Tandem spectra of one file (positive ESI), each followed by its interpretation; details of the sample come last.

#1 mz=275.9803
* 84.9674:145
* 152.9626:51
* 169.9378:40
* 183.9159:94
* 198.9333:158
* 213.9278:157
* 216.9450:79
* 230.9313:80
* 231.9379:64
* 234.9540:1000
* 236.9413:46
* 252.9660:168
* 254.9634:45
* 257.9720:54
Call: Reads as inorganic or metal-containing ion. A better scan would help confirm this. Eluted at 2.3 min.

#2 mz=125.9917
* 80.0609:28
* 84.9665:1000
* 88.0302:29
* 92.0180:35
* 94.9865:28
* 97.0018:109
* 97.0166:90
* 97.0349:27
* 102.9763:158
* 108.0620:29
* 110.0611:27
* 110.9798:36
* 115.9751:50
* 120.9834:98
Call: Reads as inorganic or metal-containing ion. Eluted at 2.3 min.

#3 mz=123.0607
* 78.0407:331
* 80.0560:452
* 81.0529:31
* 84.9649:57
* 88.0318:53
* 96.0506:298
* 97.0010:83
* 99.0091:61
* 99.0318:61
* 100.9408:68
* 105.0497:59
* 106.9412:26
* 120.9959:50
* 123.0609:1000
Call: Losses from the precursor: H2O to 105.0497, HCN to 96.0506. Formula: undetermined. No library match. Eluted at 2.3 min.

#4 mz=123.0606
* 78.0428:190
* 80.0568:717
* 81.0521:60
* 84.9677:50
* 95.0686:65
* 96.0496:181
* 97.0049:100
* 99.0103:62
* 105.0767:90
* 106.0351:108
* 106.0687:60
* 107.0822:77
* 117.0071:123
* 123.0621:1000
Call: Losses from the precursor: NH3 to 106.0351, HCN to 96.0496. Formula: undetermined. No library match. Eluted at 2.3 min.

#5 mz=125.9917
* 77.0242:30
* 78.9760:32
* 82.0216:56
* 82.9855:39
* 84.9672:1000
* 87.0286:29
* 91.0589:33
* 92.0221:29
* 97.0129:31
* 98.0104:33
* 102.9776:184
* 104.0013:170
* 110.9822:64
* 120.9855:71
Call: Reads as inorganic or metal-containing ion. Eluted at 2.3 min.

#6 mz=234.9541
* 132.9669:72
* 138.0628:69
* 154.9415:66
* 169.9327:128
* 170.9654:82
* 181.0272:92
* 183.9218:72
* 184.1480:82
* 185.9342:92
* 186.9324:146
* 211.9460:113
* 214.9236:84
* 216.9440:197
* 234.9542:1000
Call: Losses from the precursor: H2O to 216.9440. Formula: undetermined. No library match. Eluted at 2.2 min.

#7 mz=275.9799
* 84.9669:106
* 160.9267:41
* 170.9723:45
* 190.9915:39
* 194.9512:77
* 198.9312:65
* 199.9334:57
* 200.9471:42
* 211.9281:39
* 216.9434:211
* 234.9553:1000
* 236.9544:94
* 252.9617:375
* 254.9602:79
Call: Reads as inorganic or metal-containing ion. Eluted at 2.3 min.

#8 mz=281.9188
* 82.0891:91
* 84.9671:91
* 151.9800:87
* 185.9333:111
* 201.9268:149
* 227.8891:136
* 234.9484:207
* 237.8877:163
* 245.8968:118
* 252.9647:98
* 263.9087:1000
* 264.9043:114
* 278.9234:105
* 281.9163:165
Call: Losses from the precursor: H2O to 263.9087, 2 H2O to 245.8968. Candidate ion formulas, none certain: C7H6BrClNO4+ (44% of fragment height). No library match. Eluted at 2.2 min.

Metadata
MS platform: impact
Study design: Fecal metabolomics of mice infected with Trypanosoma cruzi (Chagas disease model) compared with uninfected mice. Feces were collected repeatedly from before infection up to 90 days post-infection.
Run type: blank
Method: LC-MS C18 positive ESI, maXis Impact
